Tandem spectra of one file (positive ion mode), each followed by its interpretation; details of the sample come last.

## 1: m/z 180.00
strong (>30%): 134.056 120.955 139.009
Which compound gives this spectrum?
Reads as inorganic or metal-containing ion. This scan alone may not settle the call. Retention 4.5 min.

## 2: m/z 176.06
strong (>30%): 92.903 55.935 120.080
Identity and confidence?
Reads as inorganic or metal-containing ion. This scan alone may not settle the call. Retention 4.7 min.

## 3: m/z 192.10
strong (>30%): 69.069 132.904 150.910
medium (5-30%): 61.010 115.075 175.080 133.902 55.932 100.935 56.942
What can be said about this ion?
Reads as inorganic or metal-containing ion. This scan alone may not settle the call. Retention 4.7 min.

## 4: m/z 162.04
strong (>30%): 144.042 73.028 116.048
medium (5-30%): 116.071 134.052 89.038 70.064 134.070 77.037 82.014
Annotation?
No confident formula. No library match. Retention 4.4 min.

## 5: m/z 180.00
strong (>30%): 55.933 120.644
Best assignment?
Reads as inorganic or metal-containing ion. This scan alone may not settle the call. Retention 4.4 min.

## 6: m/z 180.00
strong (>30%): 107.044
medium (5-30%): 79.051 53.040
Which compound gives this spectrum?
Reads as inorganic or metal-containing ion. This scan alone may not settle the call. The spectrum may be mixed. Retention 4.3 min.

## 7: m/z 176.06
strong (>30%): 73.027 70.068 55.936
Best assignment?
Reads as inorganic or metal-containing ion. This scan alone may not settle the call. Retention 4.6 min.

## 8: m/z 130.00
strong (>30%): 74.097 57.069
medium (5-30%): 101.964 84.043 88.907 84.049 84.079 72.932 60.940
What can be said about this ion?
Reads as inorganic or metal-containing ion. This scan alone may not settle the call. Retention 4.7 min.

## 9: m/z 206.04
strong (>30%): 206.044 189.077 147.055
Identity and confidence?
Reads as inorganic or metal-containing ion. This scan alone may not settle the call. Retention 4.5 min.

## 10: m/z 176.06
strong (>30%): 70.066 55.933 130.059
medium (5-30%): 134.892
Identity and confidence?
Reads as inorganic or metal-containing ion. This scan alone may not settle the call. Retention 4.5 min.

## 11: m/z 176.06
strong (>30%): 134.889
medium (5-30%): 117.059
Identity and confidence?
Reads as inorganic or metal-containing ion. This scan alone may not settle the call. Retention 4.5 min.

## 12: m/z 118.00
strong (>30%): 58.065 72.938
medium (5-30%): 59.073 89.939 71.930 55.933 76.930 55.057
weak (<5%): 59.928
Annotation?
Reads as inorganic or metal-containing ion. Retention 4.6 min.

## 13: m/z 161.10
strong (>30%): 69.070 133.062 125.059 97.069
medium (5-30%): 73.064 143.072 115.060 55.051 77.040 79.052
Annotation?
Reads as inorganic or metal-containing ion. This scan alone may not settle the call. Retention 4.7 min.

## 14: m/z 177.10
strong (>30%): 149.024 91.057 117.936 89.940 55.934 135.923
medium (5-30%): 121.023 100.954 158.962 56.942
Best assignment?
No confident formula. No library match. Retention 4.4 min.

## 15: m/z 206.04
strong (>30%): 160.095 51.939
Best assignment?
Reads as inorganic or metal-containing ion. This scan alone may not settle the call. Retention 4.6 min.

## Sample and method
Sample origin: Mus musculus
MS platform: ABI Sciex 5600 TripleTOF
Material: serum
Treatment: none (chow diet)
Genotype: wild type
Sample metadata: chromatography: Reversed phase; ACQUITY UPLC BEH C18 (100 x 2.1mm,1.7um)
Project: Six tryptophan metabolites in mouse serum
